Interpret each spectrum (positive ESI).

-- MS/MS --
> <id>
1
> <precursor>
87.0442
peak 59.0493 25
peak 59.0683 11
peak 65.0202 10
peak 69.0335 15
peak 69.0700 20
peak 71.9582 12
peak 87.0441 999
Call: The ion is C4H7O2+. This scan alone may not settle the call. Eluted at 2.8 min.

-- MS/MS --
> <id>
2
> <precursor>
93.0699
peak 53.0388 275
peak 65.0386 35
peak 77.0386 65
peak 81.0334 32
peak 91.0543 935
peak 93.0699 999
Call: The ion is C7H9+. Eluted at 2.6 min.

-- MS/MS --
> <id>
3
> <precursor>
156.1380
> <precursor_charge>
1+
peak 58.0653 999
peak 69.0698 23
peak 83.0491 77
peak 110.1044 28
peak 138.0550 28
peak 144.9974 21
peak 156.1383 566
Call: [M+H]+ of C9H17NO; a weak lead is Triacetonamine, CC1(C)CC(=O)CC(C)(C)N1 or something close to it. Class: Piperidines. (p = 0.67). Eluted at 2.8 min.
Ranked candidates for C9H17NO [M+H]+: Triacetonamine, CC1(C)CC(=O)CC(C)(C)N1 0.42; not listed 0.58
Fragment ions: m/z 156.1383 precursor; m/z 83.0491 C5H7O+ (C4H11N lost); m/z 58.0653 C3H8N+ (C6H10O lost)

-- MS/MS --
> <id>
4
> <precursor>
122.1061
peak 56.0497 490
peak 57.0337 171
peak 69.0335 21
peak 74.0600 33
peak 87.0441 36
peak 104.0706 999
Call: Unassigned. Eluted at 2.8 min.

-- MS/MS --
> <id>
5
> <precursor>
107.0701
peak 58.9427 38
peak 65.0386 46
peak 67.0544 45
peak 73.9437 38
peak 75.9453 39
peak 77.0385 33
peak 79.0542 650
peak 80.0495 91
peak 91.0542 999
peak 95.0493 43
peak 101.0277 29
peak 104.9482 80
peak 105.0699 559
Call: The ion is C4H11O3+. This scan alone may not settle the call. Eluted at 2.6 min.

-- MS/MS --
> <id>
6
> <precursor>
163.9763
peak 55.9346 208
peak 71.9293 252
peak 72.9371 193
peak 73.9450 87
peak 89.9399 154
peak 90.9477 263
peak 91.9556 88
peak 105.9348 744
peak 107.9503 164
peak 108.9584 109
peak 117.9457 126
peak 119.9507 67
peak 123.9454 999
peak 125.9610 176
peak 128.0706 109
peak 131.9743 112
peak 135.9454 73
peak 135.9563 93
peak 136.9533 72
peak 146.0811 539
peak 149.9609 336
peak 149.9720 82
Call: Likely inorganic or metal-containing ion. (p = 0.80). Eluted at 2.6 min.

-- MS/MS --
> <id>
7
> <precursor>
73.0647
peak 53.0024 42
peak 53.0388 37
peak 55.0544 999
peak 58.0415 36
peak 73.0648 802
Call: Likely formula C4H8O ([M+H]+, ion C4H9O+). (p = 0.95). Eluted at 2.7 min.
Ranked candidates for C4H8O [M+H]+: Butanone, CCC(C)=O 0.47; 2-methylpropanal, CC(C)C=O 0.11; not listed 0.42
Fragment ions: m/z 73.0648 precursor; m/z 55.0544 C4H7+ (H2O lost)

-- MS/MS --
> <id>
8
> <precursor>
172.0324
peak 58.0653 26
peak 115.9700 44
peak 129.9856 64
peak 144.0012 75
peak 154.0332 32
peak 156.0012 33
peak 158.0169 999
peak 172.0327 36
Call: Likely metal adduct ion. (p = 0.56). Eluted at 2.8 min.

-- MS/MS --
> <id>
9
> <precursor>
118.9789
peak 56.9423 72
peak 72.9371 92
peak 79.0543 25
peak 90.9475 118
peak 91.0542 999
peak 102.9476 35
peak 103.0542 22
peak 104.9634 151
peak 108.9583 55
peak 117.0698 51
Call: Neutral losses: C2H4 to 90.9475. Eluted at 2.8 min.

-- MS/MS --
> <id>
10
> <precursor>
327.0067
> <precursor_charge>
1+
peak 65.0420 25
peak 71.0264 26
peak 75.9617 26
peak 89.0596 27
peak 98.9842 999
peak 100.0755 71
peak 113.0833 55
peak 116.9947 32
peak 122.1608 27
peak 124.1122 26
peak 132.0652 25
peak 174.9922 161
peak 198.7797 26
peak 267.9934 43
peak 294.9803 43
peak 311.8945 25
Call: Best ion formula, uncertain: C9H19Cl3O4P+. This scan alone may not settle the call. (p = 0.62). Eluted at 2.6 min.
Ranked candidates for C9H18Cl3O4P [M+H]+: Tris(1-chloro-2-propyl)phosphate, CC(CCl)OP(=O)(OC(C)CCl)OC(C)CCl 0.15; bis(1-chloropropan-2-yl) 2-chloropropyl phosphate, CC(Cl)COP(=O)(OC(C)CCl)OC(C)CCl 0.03; not listed 0.82
Fragment ions: m/z 294.9803 C8H15Cl3O3P+ (CH4O lost)

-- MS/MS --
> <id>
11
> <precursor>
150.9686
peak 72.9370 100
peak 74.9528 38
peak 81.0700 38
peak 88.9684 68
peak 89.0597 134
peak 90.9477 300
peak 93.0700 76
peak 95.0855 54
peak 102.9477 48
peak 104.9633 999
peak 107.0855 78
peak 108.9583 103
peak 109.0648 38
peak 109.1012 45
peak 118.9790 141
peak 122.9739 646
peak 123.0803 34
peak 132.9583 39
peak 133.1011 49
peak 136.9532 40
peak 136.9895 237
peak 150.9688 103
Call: Likely inorganic or metal-containing ion. (p = 0.80). Eluted at 2.6 min.

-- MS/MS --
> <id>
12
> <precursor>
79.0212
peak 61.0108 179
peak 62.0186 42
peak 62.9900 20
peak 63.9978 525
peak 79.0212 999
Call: C2H6OS, seen as [M+H]+; assigned to Dimethyl sulfoxide, C[S+](C)[O-]. (p = 0.90). Eluted at 2.6 min.
Ranked candidates for C2H6OS [M+H]+: Dimethyl sulfoxide, C[S+](C)[O-] 0.90; not listed 0.10
Fragment ions: m/z 79.0212 precursor; m/z 61.0108 C2H5S+ (H2O lost)

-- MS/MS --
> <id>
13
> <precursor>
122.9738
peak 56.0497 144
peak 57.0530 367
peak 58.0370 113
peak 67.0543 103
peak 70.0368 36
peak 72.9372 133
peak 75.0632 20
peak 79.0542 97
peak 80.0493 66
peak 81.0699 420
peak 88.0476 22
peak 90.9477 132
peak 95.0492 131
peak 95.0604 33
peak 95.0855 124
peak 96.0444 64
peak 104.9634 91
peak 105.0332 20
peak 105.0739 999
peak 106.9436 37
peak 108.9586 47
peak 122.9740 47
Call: Neutral losses: CH4O to 90.9477. Eluted at 2.7 min.

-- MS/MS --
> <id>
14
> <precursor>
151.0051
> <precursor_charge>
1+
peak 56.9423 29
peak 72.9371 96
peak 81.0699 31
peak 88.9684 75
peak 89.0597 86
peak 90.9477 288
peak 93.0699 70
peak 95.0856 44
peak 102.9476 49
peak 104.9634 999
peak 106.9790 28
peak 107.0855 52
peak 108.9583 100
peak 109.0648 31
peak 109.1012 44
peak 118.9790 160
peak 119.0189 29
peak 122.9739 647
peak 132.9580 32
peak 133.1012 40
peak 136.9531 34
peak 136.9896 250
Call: Likely inorganic or metal-containing ion. (p = 0.80). Eluted at 2.6 min.

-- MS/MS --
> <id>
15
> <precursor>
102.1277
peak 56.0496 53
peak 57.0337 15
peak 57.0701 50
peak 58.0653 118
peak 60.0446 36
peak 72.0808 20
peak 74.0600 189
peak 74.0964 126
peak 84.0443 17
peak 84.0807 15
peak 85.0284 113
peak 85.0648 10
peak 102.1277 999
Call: The ion is C6H16N+. Eluted at 2.8 min.

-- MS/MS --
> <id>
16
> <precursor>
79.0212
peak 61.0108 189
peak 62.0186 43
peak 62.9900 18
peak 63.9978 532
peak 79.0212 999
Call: C2H6OS, seen as [M+H]+; assigned to Dimethyl sulfoxide, C[S+](C)[O-]. (p = 0.90). Eluted at 2.8 min.
Ranked candidates for C2H6OS [M+H]+: Dimethyl sulfoxide, C[S+](C)[O-] 0.90; not listed 0.10
Fragment ions: m/z 79.0212 precursor; m/z 61.0108 C2H5S+ (H2O lost)

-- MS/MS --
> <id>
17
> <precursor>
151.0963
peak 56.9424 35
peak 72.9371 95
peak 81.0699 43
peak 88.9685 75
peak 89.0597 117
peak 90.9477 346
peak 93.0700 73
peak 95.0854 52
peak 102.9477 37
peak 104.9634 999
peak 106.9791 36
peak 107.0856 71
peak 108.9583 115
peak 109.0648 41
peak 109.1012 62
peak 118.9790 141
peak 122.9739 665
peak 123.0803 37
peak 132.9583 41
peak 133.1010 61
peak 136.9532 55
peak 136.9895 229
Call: Likely formula C6H14O4 ([M+H]+, ion C6H15O4+). Much of the strong signal is not assigned to this ion. Eluted at 2.7 min.

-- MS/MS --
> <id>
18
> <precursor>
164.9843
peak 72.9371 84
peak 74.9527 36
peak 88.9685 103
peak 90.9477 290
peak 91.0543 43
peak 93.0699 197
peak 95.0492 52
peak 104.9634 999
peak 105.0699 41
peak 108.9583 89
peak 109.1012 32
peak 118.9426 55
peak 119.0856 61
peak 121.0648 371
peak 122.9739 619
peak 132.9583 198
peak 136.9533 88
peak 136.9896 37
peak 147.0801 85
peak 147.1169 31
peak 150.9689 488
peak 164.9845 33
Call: Likely iron adduct ion: FeC3H9O4+. (p = 0.97). Eluted at 2.9 min.

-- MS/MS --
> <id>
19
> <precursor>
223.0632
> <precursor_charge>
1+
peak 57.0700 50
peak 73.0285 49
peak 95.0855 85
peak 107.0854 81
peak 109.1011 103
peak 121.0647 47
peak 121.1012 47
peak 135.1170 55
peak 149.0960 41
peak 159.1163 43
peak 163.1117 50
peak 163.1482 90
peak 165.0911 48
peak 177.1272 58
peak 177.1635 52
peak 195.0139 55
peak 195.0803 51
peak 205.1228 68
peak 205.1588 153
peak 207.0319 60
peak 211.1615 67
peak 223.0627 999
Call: Low-mass fragments fit 107.0854 C8H11+, 95.0855 C7H11+, 73.0285 C3H5O2+, 57.0700 C4H9+. Eluted at 2.6 min.

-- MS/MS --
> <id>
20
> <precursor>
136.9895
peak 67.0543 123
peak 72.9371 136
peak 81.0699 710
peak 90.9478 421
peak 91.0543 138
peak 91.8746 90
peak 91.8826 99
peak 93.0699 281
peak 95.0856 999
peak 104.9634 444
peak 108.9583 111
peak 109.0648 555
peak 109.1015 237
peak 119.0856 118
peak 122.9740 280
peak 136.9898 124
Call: Likely iron adduct ion: FeC2H9O3+. (p = 0.97). Eluted at 2.7 min.

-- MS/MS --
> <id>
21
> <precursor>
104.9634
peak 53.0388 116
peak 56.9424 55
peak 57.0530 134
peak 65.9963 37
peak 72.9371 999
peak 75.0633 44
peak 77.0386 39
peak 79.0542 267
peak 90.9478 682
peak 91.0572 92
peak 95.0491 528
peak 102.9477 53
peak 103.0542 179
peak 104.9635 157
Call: Likely iron adduct ion: FeCH5O2+. (p = 0.97). Eluted at 2.7 min.

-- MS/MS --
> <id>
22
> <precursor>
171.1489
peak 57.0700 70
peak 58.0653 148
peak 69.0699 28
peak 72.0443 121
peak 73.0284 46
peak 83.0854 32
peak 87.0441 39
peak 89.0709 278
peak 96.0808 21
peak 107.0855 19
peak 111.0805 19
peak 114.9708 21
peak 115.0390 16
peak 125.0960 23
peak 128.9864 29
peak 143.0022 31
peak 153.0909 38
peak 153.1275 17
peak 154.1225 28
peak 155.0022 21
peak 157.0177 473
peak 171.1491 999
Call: Best ion formula, uncertain: C9H19N2O+. (p = 0.81). Eluted at 2.8 min.
Fragment ions: m/z 171.1491 precursor; m/z 154.1225 C9H16NO+ (NH3 lost); m/z 125.0960 C8H13O+ (CH6N2 lost); m/z 111.0805 C7H11O+ (C2H8N2 lost); m/z 96.0808 C6H10N+ (C3H9NO lost); m/z 89.0709 C3H9N2O+ (C6H10 lost); m/z 83.0854 C6H11+ (C3H8N2O lost); m/z 72.0443 C3H6NO+ (C6H13N lost); m/z 69.0699 C5H9+ (C4H10N2O lost); m/z 58.0653 C3H8N+ (C6H11NO lost); m/z 57.0700 C4H9+ (C5H10N2O lost)

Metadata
Acquired on: Q Exactive HF
Method: LC-HRMS Q Exactive HF, positive mode
Material: river surface water
Extract: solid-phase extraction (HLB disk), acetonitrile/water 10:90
Setting: river, Luxembourg monitoring
Data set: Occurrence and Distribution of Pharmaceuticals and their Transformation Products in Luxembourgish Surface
